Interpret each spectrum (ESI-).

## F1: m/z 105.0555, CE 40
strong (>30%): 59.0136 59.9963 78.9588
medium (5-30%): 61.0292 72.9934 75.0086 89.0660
[M-H]- of C4H10O3; a weak lead is Diethylene glycol, OCCOCCO or something close to it. Confidence 0.51. It comes off at 8.5 min.
Chance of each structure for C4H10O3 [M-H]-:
  Diethylene glycol, OCCOCCO: 0.48
  none of these: 0.52
Peak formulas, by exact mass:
  75.0086 C2H3O3-
  61.0292 C2H5O2-
  59.0136 C2H3O2-

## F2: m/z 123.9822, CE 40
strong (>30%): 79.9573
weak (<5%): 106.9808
Reads as inorganic or metal-containing ion. Confidence 0.80. The spectrum may be mixed. It comes off at 8.5 min.

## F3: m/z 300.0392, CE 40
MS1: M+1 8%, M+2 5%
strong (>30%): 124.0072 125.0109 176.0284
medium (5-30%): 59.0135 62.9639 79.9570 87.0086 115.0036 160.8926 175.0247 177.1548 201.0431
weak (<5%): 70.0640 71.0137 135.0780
Tentative composition C8H14NO9S-. This ion alone may not settle the call. Confidence 0.70. It comes off at 8.4 min.
Peak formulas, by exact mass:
  201.0431 C5H13O6S-
  175.0247 C6H7O6-
  124.0072 C2H6NO3S-
  115.0036 C4H3O4-
  87.0086 C3H3O3-
  71.0137 C3H3O2-
  59.0135 C2H3O2-

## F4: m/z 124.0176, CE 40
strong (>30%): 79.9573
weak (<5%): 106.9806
Reads as inorganic or metal-containing ion. Confidence 0.80. The spectrum may be mixed. It comes off at 8.4 min.

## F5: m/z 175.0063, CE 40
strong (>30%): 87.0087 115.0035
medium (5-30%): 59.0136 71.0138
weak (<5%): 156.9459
Tentative composition C6H5O6-. The selected precursor is its M+2 isotope peak. Confidence 0.73. The spectrum may be mixed. It comes off at 8.4 min.

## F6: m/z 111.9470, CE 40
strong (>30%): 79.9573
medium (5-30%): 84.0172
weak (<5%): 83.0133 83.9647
Reads as inorganic or metal-containing ion. Confidence 0.65. It comes off at 8.4 min.

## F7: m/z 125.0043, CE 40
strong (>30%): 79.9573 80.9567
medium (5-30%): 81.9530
Reads as inorganic or metal-containing ion. Confidence 0.80. The spectrum may be mixed. It comes off at 8.5 min.

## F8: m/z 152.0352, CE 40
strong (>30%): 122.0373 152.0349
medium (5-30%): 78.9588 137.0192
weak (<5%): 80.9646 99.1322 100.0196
Likely formula C7H7NO3 ([M-H]-, ion C7H6NO3-). It comes off at 8.4 min.

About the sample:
Instrument: Thermo Q Exactive HF-X Orbitrap
Preparation in this study: Tissue (10 mg) extracted in 80% methanol with heavy-labelled internal standards; HILIC ZIC-pHILIC pH 9; Q Exactive HF-X, positive/negative polarity switching, full MS; pooled QC injected regularly.
Method: data-dependent MS/MS, negative mode
Run type: pooled QC
Sample: chromatography: HILIC; SeQuant ZIC- pHILIC (150 x 2.1mm,5um); material: Brain
Dataset: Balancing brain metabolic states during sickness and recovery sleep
